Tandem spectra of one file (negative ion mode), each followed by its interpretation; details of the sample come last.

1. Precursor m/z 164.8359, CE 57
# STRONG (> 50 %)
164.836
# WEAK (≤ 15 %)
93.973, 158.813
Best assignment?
Reads as inorganic or metal-containing ion. This scan alone may not settle the call. It comes off at 414 s.

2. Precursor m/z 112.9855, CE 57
# STRONG (> 50 %)
68.996 [CF3- (loss of CO2)]
# WEAK (≤ 15 %)
112.986 [precursor]
Which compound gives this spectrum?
[M-H]- of C2HF3O2; best candidate, uncertain: Trifluoroacetic acid, O=C(O)C(F)(F)F. Likely class: Carboxylic acids and derivatives. This scan alone may not settle the call. The spectrum may be mixed. It comes off at 411 s.
Possible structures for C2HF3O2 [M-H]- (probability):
54% Trifluoroacetic acid, O=C(O)C(F)(F)F
10% 2,2-difluoro-2-hydroxyacetyl fluoride, O=C(F)C(O)(F)F
5% 3,3,4-trifluorodioxetane, FC1OOC1(F)F
31% none of these

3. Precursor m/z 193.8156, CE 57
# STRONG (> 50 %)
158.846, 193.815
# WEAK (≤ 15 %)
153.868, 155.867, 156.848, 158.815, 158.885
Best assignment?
Reads as inorganic or metal-containing ion. It comes off at 418 s.

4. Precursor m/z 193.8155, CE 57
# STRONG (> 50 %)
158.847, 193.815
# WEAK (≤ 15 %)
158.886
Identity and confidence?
Reads as inorganic or metal-containing ion. This scan alone may not settle the call. It comes off at 422 s.

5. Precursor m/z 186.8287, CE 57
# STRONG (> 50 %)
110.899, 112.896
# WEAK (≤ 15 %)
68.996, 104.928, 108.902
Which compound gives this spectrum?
Reads as inorganic or metal-containing ion. It comes off at 416 s.

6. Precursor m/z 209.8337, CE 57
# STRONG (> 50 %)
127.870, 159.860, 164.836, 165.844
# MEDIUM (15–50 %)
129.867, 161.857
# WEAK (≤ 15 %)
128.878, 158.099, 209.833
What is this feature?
Reads as inorganic or metal-containing ion. It comes off at 420 s.

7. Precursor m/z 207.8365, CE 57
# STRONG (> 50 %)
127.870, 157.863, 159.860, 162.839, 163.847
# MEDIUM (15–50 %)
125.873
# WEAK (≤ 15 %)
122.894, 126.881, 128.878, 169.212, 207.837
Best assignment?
Reads as inorganic or metal-containing ion. It comes off at 418 s.

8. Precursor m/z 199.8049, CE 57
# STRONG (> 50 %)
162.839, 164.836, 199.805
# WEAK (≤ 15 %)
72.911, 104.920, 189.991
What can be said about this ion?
Reads as inorganic or metal-containing ion. This scan alone may not settle the call. It comes off at 411 s.

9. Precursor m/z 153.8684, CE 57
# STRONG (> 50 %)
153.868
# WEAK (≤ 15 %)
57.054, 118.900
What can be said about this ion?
Reads as inorganic or metal-containing ion. This scan alone may not settle the call. It comes off at 412 s.

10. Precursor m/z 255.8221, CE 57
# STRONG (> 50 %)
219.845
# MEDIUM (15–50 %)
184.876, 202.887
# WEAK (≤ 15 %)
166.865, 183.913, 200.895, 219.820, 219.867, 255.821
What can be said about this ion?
Reads as inorganic or metal-containing ion. It comes off at 417 s.

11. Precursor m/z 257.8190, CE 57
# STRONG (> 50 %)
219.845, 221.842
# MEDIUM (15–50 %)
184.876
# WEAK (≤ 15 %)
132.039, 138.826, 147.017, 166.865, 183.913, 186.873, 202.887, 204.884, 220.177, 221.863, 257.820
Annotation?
Reads as inorganic or metal-containing ion. It comes off at 417 s.

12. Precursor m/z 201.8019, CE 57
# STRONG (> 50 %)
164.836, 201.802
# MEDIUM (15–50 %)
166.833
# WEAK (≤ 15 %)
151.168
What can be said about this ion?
Reads as inorganic or metal-containing ion. This scan alone may not settle the call. It comes off at 417 s.

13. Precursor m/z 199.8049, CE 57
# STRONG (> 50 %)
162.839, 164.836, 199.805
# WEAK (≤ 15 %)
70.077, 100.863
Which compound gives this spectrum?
Reads as inorganic or metal-containing ion. It comes off at 416 s.

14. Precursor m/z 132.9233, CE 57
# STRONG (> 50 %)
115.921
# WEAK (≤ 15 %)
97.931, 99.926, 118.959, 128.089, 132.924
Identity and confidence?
Reads as inorganic or metal-containing ion. This scan alone may not settle the call. It comes off at 414 s.

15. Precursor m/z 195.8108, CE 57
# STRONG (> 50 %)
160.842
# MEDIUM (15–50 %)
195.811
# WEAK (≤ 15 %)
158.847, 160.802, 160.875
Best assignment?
Reads as inorganic or metal-containing ion. This scan alone may not settle the call. It comes off at 415 s.

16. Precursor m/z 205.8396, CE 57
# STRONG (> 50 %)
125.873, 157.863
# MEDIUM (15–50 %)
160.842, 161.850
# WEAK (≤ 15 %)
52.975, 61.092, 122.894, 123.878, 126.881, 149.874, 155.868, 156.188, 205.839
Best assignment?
Reads as inorganic or metal-containing ion. It comes off at 418 s.

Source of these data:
Sample origin: Homo sapiens; Rickettsia parkeri
Mass spectrometer: Thermo Q Exactive HF hybrid Orbitrap
Preparation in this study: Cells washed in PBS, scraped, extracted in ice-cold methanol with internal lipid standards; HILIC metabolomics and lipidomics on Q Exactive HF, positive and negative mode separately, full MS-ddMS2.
Material: A549 cells
Strain: A549
Time: 4 days
Treatment: Rickettsia parkeri infection
Sample: genotype: Rickettsia parkeri & human
Data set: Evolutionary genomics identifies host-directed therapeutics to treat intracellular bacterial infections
